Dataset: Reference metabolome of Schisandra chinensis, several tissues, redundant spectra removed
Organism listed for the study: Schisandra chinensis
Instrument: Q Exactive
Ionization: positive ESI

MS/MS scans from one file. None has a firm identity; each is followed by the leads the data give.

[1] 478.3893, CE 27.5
419.352:100[C27H47O3+ loss of C2H5NO] 95.086:29[C7H11+] 93.070:23[C7H9+] 169.086:21[C9H13O3+] 81.070:16[C6H9+] 109.102:14[C8H13+] 139.075:12[C8H11O2+] 67.055:11[C5H7+] 420.356:10 69.071:10[C5H9+]
Best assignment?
Ion formula probably C29H52NO4+.
Possible structures for C29H48O4 [M+NH4]+ (probability): CC(=O)OC1C(O)CCC2(C)C3CCC4(C)C(C(C)CCCC(C)C)CCC4C3CC3OC312, p=0.05; CC(=O)OC1CCC2(C)C3CCC4(C)C(C(C)CCCC(C)C)CCC4C3CC3OC32C1O, p=0.04; Lexacalcitol, C=C1C(=CC=C2CCCC3(C)C2CCC3C(C)OCCCC(O)(CC)CC)CC(O)CC1O, p=0.03; other, p=0.88

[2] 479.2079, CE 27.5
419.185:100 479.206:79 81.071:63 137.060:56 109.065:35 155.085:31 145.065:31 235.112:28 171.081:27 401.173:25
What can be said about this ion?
Small ions: 155.085 C12H11+, 109.065 C7H9O+.

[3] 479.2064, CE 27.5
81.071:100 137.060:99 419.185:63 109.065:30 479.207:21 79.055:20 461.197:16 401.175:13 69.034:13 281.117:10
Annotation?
Neutral losses: H2O to 461.197, C2H4O2 to 419.185. Small ions: 109.065 C7H9O+.

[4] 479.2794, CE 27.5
479.280:100[precursor] 461.271:36 157.101:20[C12H13+] 81.071:18[C6H9+] 83.050:18[C5H7O+] 95.086:17[C7H11+] 119.086:15[C9H11+] 155.085:14[C12H11+] 91.055:14[C7H7+] 105.070:14[C8H9+]
Which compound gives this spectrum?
Ion formula C30H39O5+; adduct and structure open.

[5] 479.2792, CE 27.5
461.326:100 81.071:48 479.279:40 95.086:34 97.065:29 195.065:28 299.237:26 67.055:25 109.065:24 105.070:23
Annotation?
Small ions: 109.065 C7H9O+, 105.070 C8H9+, 97.065 C6H9O+, 95.086 C7H11+.

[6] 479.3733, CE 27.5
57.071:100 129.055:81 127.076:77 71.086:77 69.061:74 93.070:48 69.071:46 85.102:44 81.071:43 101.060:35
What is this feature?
Small ions: 129.055 C6H9O3+, 127.076 C7H11O2+, 101.060 C5H9O2+, 93.070 C7H9+, 85.102 C6H13+.

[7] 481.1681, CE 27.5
481.168:100[precursor] 137.060:4[C8H9O2+] 317.085:3[C11H18NaO9+] 349.125:1 229.069:1[C8H14NaO6+] 127.037:1[C4H8NaO3+] 186.065:1[C10H11NaO2+•] 215.053:1[C7H12NaO6+] 440.129:1[C18H25NaO11+•]
Which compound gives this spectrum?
[M+Na]+ of C21H30O11; a weak lead is Gein, C=CCc1ccc(OC2OC(COC3OCC(O)C(O)C3O)C(O)C(O)C2O)c(OC)c1 or something close to it.
Possible structures for C21H30O11 [M+Na]+ (probability): Gein, C=CCc1ccc(OC2OC(COC3OCC(O)C(O)C3O)C(O)C(O)C2O)c(OC)c1, p=0.14; Eugenol O-[a-Arabinofuranosyl-(1->6)-b-glucopyranoside], C=CCc1ccc(OC2OC(COC3OC(CO)C(O)C3O)C(O)C(O)C2O)c(OC)c1, p=0.09; 2-Methoxy-4-allylphenyl 6-O-apio-furanosyl-glucopyranoside, C=CCc1ccc(OC2OC(COC3OCC(O)(CO)C3O)C(O)C(O)C2O)c(OC)c1, p=0.09; other, p=0.68

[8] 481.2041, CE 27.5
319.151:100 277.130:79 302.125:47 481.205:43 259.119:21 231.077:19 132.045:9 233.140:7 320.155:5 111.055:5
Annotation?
Neutral losses: C6H10O5 to 319.151. Small ions: 111.055 C5H7N2O+. Formula candidates: C20H29N6O8+ (score 0.14, explains 88%).
